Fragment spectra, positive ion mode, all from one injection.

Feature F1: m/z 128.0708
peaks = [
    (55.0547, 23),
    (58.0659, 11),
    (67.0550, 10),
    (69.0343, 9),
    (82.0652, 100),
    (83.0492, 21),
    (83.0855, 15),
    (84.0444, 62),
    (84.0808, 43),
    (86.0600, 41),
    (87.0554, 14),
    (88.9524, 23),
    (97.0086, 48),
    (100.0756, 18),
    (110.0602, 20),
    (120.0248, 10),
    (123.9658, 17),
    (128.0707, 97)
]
Ion C6H10NO2+, likely [M+H]+ of C6H9NO2; structure open. RT 8 s.
Candidates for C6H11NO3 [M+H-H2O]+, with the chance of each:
  Allysine, NC(CCCC=O)C(=O)O (0.10)
  5-oxo-norleucine, CC(=O)CCC(N)C(=O)O (0.05)
  none of these (0.85)
Assigned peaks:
  55.0547 C4H7+
  58.0659 C3H8N+
  67.0550 C5H7+
  69.0343 C4H5O+
  82.0652 C5H8N+
  83.0492 C5H7O+
  84.0444 C4H6NO+
  84.0808 C5H10N+
  86.0600 C4H8NO+
  100.0756 C5H10NO+
  110.0602 C6H8NO+
  128.0707 precursor

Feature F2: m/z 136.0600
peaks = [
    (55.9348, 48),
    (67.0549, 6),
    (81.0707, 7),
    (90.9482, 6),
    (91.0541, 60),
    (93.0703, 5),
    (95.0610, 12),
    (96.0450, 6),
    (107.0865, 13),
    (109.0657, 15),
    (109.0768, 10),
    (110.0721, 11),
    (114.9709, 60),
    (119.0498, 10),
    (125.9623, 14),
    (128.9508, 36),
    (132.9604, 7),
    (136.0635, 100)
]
Fragments with one fitting formula: 67.0549 C5H7+. No formula scored well. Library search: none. RT 12 s.

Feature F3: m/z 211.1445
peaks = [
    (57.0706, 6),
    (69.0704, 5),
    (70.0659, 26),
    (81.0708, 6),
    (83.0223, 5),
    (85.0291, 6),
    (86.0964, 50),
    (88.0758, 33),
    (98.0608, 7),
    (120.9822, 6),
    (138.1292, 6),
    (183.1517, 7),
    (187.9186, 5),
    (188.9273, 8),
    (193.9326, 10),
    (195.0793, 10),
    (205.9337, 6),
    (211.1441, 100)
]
[M+H]+ of C11H18N2O2; a weak lead is Cyclo(proline-leucine), CC(C)CC1NC(=O)C2CCCN2C1=O or something close to it. Class: Carboxylic acids and derivatives. RT 13 s.
Candidates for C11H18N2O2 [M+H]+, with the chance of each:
  Cyclo(proline-leucine), CC(C)CC1NC(=O)C2CCCN2C1=O (0.31)
  CC(C)CC1C(=O)NC2CCCN2C1=O (0.04)
  none of these (0.65)
Assigned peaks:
  57.0706 C4H9+
  69.0704 C5H9+
  70.0659 C4H8N+
  81.0708 C6H9+
  85.0291 C4H5O2+
  86.0964 C5H12N+
  88.0758 C4H10NO+
  98.0608 C5H8NO+
  211.1441 precursor

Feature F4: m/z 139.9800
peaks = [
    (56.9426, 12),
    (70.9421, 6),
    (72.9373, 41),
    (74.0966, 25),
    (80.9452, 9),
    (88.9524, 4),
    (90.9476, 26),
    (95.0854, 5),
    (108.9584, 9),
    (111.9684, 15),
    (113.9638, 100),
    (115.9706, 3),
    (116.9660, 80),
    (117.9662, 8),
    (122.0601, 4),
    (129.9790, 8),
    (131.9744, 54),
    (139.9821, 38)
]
Likely inorganic or metal-containing ion. RT 16 s.

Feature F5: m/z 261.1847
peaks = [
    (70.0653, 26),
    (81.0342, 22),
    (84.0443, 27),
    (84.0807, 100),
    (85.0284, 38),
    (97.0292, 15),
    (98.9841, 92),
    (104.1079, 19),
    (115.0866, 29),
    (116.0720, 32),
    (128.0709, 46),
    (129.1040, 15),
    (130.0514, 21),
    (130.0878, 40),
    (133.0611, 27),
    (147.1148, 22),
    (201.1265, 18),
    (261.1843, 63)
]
Fragments with one fitting formula: 97.0292 C5H5O2+, 85.0284 C4H5O2+, 84.0807 C5H10N+, 81.0342 C5H5O+, 70.0653 C4H8N+. Possible markers: 84.0807 (lysine or pipecolate immonium), 70.0653 (proline immonium). No formula scored well. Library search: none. RT 17 s.

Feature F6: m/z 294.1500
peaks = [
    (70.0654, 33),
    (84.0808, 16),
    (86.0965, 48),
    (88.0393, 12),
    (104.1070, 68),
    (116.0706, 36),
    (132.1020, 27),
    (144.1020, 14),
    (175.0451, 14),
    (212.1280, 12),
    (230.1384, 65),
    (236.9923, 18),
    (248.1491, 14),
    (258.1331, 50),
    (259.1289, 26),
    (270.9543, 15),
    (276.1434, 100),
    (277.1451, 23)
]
Fragments with one fitting formula: 116.0706 C5H10NO2+, 104.1070 C5H14NO+, 88.0393 C3H6NO2+, 86.0965 C5H12N+, 84.0808 C5H10N+, 70.0654 C4H8N+. Possible markers: 104.1070 (choline), 86.0965 (leucine or isoleucine immonium), 84.0808 (lysine or pipecolate immonium). No formula scored well. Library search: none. RT 22 s.

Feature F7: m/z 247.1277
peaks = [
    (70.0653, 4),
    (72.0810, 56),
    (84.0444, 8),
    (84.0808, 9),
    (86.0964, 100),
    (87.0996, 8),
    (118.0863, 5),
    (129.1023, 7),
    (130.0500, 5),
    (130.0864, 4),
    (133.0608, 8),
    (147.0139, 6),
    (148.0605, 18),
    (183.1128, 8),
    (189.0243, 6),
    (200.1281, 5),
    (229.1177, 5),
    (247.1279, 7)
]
Ion C10H19N2O5+, likely [M+H]+ of C10H18N2O5; structure open. Class: Carboxylic acids and derivatives. RT 25 s.
Candidates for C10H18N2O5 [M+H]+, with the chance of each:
  Ile-Asp, CCC(C)C(N)C(=O)NC(CC(=O)O)C(=O)O (0.13)
  Leu-Asp, CC(C)CC(N)C(=O)NC(CC(=O)O)C(=O)O (0.11)
  Asp-Ile, CCC(C)C(NC(=O)C(N)CC(=O)O)C(=O)O (0.07)
  none of these (0.69)
Assigned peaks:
  72.0810 C4H10N+
  84.0444 C4H6NO+
  84.0808 C5H10N+
  86.0964 C5H12N+
  118.0863 C5H12NO2+
  129.1023 C6H13N2O+
  130.0500 C5H8NO3+
  133.0608 C4H9N2O3+
  148.0605 C5H10NO4+
  183.1128 C9H15N2O2+
  229.1177 C10H17N2O4+
  247.1279 precursor

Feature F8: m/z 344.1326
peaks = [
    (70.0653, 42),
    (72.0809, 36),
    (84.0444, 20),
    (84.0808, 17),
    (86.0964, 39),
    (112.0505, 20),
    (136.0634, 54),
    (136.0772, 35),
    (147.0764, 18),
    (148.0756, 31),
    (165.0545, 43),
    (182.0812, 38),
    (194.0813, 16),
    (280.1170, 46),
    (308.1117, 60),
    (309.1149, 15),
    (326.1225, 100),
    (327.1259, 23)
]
[M+H]+ of C15H21NO8; probably N-Fructosyl tyrosine, O=C(O)C(Cc1ccc(O)cc1)NCC1(O)OC(CO)C(O)C1O or a near isomer. RT 27 s.
Candidates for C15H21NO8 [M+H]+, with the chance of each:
  N-Fructosyl tyrosine, O=C(O)C(Cc1ccc(O)cc1)NCC1(O)OC(CO)C(O)C1O (0.27)
  N-(1-deoxy-fructopyranos-1-yl)-tyrosine betaine, O=C(O)C(Cc1ccc(O)cc1)NCC1(O)OCC(O)C(O)C1O (0.15)
  O=C(O)C(Cc1ccc(O)cc1)NCC(=O)C(O)C(O)C(O)CO (0.03)
  none of these (0.55)
Assigned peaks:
  70.0653 C4H8N+
  72.0809 C4H10N+
  84.0444 C4H6NO+
  84.0808 C5H10N+
  86.0964 C5H12N+
  148.0756 C9H10NO+
  165.0545 C9H9O3+
  182.0812 C9H12NO3+
  194.0813 C10H12NO3+
  280.1170 C14H18NO5+
  308.1117 C15H18NO6+
  326.1225 C15H20NO7+

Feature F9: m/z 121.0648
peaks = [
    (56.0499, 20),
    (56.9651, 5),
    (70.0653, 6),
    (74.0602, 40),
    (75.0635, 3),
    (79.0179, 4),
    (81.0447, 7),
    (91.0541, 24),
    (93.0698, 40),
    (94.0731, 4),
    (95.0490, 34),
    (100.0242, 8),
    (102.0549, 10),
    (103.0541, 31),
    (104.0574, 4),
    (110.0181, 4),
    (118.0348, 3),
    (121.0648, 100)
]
Mass differences fit H2O to 103.0541, CO to 93.0698, CH2O to 91.0541, C3H6 to 79.0179. Fragments with one fitting formula: 103.0541 C8H7+, 93.0698 C7H9+, 91.0541 C7H7+, 81.0447 C4H5N2+, 79.0179 C5H3O+. Possible markers: 91.0541 (benzyl or tropylium). No formula scored well. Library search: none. RT 29 s.

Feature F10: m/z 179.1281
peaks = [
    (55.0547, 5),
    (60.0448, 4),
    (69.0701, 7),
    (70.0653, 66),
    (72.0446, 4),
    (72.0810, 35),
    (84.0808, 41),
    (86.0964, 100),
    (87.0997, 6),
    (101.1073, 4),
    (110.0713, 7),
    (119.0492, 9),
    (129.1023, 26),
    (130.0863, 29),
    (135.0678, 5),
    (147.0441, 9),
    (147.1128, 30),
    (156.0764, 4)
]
Fragments with one fitting formula: 86.0964 C5H12N+, 84.0808 C5H10N+, 72.0810 C4H10N+, 70.0653 C4H8N+. Possible markers: 86.0964 (leucine or isoleucine immonium), 84.0808 (lysine or pipecolate immonium), 70.0653 (proline immonium). Ranked ion formulas (unconfirmed): C9H15N4+ (score 0.22, explains 55%). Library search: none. RT 29 s.

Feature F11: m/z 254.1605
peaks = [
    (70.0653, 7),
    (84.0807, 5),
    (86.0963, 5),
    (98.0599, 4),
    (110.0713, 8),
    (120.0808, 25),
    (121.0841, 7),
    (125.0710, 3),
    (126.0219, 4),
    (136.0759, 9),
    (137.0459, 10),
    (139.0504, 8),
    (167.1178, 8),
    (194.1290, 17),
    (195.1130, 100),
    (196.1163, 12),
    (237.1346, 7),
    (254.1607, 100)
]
[M+H]+ of C11H19N5O2; a weak lead is Verpacamide A, NC(N)=NCCCC1NC(=O)C2CCCN2C1=O or something close to it. Class: Carboxylic acids and derivatives. RT 30 s.
Candidates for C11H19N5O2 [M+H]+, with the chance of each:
  Verpacamide A, NC(N)=NCCCC1NC(=O)C2CCCN2C1=O (0.55)
  none of these (0.45)
Assigned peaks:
  70.0653 C4H8N+
  84.0807 C5H10N+
  86.0963 C5H12N+
  110.0713 C5H8N3+
  120.0808 C8H10N+
  136.0759 C8H10NO+
  137.0459 C5H5N4O+
  139.0504 C6H7N2O2+
  167.1178 C9H15N2O+
  194.1290 C10H16N3O+
  195.1130 C10H15N2O2+
  237.1346 C11H17N4O2+
  254.1607 precursor

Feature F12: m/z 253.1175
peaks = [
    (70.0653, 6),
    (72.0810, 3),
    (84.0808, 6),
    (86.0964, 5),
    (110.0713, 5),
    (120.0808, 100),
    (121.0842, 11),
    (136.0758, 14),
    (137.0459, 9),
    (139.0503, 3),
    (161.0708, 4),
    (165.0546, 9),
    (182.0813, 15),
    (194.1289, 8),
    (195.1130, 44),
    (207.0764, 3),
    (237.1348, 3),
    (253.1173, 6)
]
[M+H]+ of C12H16N2O4; a weak lead is H-Phe-Ser-OH, NC(Cc1ccccc1)C(=O)NC(CO)C(=O)O or something close to it. RT 32 s.
Candidates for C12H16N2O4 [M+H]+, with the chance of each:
  H-Phe-Ser-OH, NC(Cc1ccccc1)C(=O)NC(CO)C(=O)O (0.40)
  CC(N)C(=O)NC(Cc1ccc(O)cc1)C(=O)O (0.07)
  none of these (0.53)
Assigned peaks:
  70.0653 C4H8N+
  84.0808 C5H10N+
  86.0964 C5H12N+
  120.0808 C8H10N+
  136.0758 C8H10NO+
  165.0546 C9H9O3+
  182.0813 C9H12NO3+
  195.1130 C10H15N2O2+
  253.1173 precursor

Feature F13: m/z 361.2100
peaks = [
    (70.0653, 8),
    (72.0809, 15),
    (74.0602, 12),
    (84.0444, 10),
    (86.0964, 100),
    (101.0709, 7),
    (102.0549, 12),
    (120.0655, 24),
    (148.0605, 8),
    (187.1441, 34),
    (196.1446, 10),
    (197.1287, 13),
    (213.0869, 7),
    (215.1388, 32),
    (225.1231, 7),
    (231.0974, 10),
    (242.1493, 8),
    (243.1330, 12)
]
[M+H]+ of C15H28N4O6; a weak lead is Leu-Gln-Thr, CC(C)CC(N)C(=O)NC(CCC(N)=O)C(=O)NC(C(=O)O)C(C)O or something close to it. RT 36 s.
Candidates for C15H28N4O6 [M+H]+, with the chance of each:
  Leu-Gln-Thr, CC(C)CC(N)C(=O)NC(CCC(N)=O)C(=O)NC(C(=O)O)C(C)O (0.33)
  Leu-Thr-Gln, CC(C)CC(N)C(=O)NC(C(=O)NC(CCC(N)=O)C(=O)O)C(C)O (0.05)
  Ile-Gln-Thr, CCC(C)C(N)C(=O)NC(CCC(N)=O)C(=O)NC(C(=O)O)C(C)O (0.05)
  none of these (0.57)
Assigned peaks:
  70.0653 C4H8N+
  72.0809 C4H10N+
  74.0602 C3H8NO+
  84.0444 C4H6NO+
  86.0964 C5H12N+
  101.0709 C4H9N2O+
  102.0549 C4H8NO2+
  120.0655 C4H10NO3+
  148.0605 C5H10NO4+
  187.1441 C9H19N2O2+
  196.1446 C10H18N3O+
  197.1287 C10H17N2O2+
  213.0869 C9H13N2O4+
  215.1388 C10H19N2O3+
  225.1231 C11H17N2O3+
  231.0974 C9H15N2O5+
  242.1493 C11H20N3O3+
  243.1330 C11H19N2O4+

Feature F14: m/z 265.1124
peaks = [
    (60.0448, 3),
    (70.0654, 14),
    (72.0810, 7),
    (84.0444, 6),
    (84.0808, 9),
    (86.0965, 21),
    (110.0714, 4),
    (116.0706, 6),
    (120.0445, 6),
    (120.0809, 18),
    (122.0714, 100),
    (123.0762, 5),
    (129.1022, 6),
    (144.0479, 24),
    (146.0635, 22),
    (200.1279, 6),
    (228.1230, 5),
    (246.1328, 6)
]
Tentative composition C12H17N4OS+. RT 39 s.
Assigned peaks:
  70.0654 C4H8N+
  72.0810 C4H10N+
  84.0444 C4H6NO+
  84.0808 C5H10N+
  86.0965 C5H12N+
  110.0714 C5H8N3+
  120.0445 C7H6NO+
  120.0809 C8H10N+
  122.0714 C6H8N3+
  129.1022 C6H13N2O+
  144.0479 C6H10NOS+
  146.0635 C6H12NOS+

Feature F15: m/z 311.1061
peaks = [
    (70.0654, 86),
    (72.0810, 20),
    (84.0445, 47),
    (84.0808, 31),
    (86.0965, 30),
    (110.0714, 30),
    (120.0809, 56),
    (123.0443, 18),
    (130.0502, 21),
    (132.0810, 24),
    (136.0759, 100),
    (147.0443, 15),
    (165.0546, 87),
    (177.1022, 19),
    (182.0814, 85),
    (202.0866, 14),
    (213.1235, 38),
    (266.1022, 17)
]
Fragments with one fitting formula: 132.0810 C9H10N+, 130.0502 C5H8NO3+, 120.0809 C8H10N+, 86.0965 C5H12N+, 84.0808 C5H10N+, 84.0445 C4H6NO+, 72.0810 C4H10N+, 70.0654 C4H8N+. Possible markers: 120.0809 (phenylalanine immonium), 86.0965 (leucine or isoleucine immonium), 84.0808 (lysine or pipecolate immonium). Ranked ion formulas (unconfirmed): C14H19N2O4S+ (score 0.37, explains 92%). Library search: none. RT 40 s.

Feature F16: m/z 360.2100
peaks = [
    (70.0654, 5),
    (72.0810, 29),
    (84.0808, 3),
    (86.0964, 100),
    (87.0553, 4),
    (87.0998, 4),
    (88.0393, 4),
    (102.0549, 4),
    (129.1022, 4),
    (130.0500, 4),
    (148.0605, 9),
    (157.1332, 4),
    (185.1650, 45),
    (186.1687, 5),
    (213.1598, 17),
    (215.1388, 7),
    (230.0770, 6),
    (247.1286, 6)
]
[M+H]+ of C16H29N3O6; a weak lead is Leu-Val-Glu, CC(C)CC(N)C(=O)NC(C(=O)NC(CCC(=O)O)C(=O)O)C(C)C or something close to it. Class: Polypeptides. RT 42 s.
Candidates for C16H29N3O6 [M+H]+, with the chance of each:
  Val-Ile-Glu, CCC(C)C(NC(=O)C(N)C(C)C)C(=O)NC(CCC(=O)O)C(=O)O (0.06)
  Leu-Val-Glu, CC(C)CC(N)C(=O)NC(C(=O)NC(CCC(=O)O)C(=O)O)C(C)C (0.04)
  Ile-Val-Glu, CCC(C)C(N)C(=O)NC(C(=O)NC(CCC(=O)O)C(=O)O)C(C)C (0.04)
  none of these (0.86)
Assigned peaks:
  70.0654 C4H8N+
  72.0810 C4H10N+
  86.0964 C5H12N+
  87.0553 C3H7N2O+
  148.0605 C5H10NO4+
  185.1650 C10H21N2O+
  213.1598 C11H21N2O2+
  215.1388 C10H19N2O3+
  230.0770 C8H12N3O5+
  247.1286 C10H19N2O5+

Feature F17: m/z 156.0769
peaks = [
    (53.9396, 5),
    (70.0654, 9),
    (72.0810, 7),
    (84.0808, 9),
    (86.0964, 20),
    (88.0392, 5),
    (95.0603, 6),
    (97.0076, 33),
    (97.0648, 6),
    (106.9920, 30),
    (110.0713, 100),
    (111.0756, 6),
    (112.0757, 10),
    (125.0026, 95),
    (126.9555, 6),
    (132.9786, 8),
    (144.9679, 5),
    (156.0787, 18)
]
[M+H]+ of C6H9N3O2, probably histidine, NC(Cc1c[nH]cn1)C(=O)O. Some main peaks are unassigned, so the spectrum may be mixed. RT 45 s.

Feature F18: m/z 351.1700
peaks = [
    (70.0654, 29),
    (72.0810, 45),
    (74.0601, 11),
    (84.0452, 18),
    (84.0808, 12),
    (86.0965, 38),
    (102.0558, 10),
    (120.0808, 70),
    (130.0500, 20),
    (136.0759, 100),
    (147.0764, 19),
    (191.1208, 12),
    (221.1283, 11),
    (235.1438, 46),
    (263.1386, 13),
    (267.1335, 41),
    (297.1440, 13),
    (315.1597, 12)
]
Fragments with one fitting formula: 130.0500 C5H8NO3+, 120.0808 C8H10N+, 102.0558 C4H8NO2+, 86.0965 C5H12N+, 84.0808 C5H10N+, 84.0452 C4H6NO+, 74.0601 C3H8NO+, 72.0810 C4H10N+, 70.0654 C4H8N+. Possible markers: 120.0808 (phenylalanine immonium), 86.0965 (leucine or isoleucine immonium), 84.0452 (glutamate or glutamine fragment). Ranked ion formulas (unconfirmed): C21H23N2O3+ (score 0.37, explains 79%). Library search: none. RT 46 s.

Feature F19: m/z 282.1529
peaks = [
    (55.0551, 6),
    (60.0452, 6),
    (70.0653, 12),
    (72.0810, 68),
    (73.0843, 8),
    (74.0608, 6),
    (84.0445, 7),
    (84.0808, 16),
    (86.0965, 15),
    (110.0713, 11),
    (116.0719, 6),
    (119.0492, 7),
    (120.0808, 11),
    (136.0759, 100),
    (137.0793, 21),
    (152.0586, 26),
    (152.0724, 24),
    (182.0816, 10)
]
Fragments with one fitting formula: 120.0808 C8H10N+, 86.0965 C5H12N+, 84.0808 C5H10N+, 84.0445 C4H6NO+, 74.0608 C3H8NO+, 72.0810 C4H10N+, 70.0653 C4H8N+, 60.0452 C2H6NO+, 55.0551 C4H7+. Possible markers: 84.0808 (lysine or pipecolate immonium). No formula scored well. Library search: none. RT 47 s.

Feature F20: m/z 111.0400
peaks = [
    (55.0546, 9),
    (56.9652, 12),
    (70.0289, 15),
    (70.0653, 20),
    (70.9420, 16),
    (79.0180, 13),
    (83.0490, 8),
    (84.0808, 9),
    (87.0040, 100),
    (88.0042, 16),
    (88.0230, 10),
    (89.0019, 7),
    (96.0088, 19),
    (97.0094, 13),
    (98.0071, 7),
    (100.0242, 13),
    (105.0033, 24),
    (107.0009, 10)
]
No formula scored well. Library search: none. RT 50 s.

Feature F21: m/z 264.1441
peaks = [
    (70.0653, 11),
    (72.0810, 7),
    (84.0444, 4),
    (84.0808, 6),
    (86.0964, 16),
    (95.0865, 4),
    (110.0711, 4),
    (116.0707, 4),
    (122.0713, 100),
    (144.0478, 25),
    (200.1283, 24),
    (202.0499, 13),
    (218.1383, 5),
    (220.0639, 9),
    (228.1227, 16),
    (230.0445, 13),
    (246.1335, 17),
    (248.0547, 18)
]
Tentative composition C11H22NO6+. RT 51 s.

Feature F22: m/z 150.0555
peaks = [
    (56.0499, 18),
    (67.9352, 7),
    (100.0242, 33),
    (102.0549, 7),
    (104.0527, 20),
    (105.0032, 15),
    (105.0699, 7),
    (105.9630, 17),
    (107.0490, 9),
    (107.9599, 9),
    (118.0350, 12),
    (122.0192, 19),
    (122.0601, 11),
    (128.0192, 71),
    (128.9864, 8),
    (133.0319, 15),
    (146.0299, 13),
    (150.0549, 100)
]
Tentative composition C8H8NO2+. Possibly formed in the source. RT 52 s.

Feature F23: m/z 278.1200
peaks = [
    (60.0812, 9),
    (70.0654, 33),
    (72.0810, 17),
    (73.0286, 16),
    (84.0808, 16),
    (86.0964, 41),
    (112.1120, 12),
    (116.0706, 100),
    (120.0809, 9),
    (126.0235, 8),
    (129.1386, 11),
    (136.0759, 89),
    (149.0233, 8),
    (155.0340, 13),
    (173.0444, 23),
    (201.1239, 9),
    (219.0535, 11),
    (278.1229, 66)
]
Fragments with one fitting formula: 120.0809 C8H10N+, 116.0706 C5H10NO2+, 112.1120 C7H14N+, 86.0964 C5H12N+, 84.0808 C5H10N+, 73.0286 C3H5O2+, 72.0810 C4H10N+, 70.0654 C4H8N+, 60.0812 C3H10N+. Possible markers: 86.0964 (leucine or isoleucine immonium), 84.0808 (lysine or pipecolate immonium), 70.0654 (proline immonium). Ranked ion formulas (unconfirmed): C15H20NO2S+ (score 0.18, explains 62%). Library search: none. RT 54 s.

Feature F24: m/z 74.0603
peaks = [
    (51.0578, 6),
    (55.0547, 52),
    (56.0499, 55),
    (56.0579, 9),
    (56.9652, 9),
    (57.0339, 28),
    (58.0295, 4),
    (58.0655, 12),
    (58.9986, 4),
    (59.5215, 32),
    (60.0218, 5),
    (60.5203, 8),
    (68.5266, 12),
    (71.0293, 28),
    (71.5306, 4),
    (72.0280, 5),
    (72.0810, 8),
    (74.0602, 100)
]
Tentative composition C3H8NO+. A better scan would help confirm this. RT 54 s.

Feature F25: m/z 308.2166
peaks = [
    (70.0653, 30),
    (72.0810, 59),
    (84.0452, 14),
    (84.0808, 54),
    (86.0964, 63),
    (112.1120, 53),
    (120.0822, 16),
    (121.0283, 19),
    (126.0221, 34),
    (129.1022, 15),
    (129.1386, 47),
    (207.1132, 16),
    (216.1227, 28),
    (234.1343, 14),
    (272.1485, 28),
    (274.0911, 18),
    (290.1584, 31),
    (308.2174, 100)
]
Tentative composition C13H30N3O5+. RT 54 s.
Candidates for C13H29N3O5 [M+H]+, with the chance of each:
  NCCCNCCCCNCC(=O)C(O)C(O)C(O)CO (in silico) (0.12)
  none of these (0.88)
Assigned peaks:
  70.0653 C4H8N+
  72.0810 C4H10N+
  84.0452 C4H6NO+
  84.0808 C5H10N+
  86.0964 C5H12N+
  112.1120 C7H14N+
  121.0283 C7H5O2+
  129.1022 C6H13N2O+
  129.1386 C7H17N2+
  216.1227 C10H18NO4+
  234.1343 C10H20NO5+
  308.2174 precursor

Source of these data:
Sample origin: Mus musculus
MS platform: Q Exactive
Method: RPLC positive mode Q Exactive
Medium: high-fat diet
Time: age 15.5 weeks
Health: healthy
Material: feces
Genotype: Ldlr knockout
Treatment: air (control)
Data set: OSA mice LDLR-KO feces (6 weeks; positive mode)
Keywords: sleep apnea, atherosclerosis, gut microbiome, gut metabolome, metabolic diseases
